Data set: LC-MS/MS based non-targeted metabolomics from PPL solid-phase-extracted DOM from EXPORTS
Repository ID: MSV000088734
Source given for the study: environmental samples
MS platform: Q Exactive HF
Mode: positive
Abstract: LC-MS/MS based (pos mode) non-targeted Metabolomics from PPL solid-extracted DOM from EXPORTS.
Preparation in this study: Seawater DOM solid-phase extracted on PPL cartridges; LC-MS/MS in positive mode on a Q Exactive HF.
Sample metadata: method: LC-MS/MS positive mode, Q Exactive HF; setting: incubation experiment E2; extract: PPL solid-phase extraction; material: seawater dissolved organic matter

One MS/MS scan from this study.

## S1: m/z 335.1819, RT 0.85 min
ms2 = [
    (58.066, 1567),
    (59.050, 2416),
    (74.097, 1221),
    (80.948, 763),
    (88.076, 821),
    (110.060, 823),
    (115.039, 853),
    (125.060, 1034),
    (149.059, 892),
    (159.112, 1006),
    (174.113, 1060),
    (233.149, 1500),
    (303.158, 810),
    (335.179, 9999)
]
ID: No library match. No confident formula. Precursor loses CH4O to 303.158. Small ions: 174.113 C8H16NO3+, 125.060 C7H9O2+, 115.039 C5H7O3+, 110.060 C6H8NO+, 88.076 C4H10NO+, 74.097 C4H12N+.
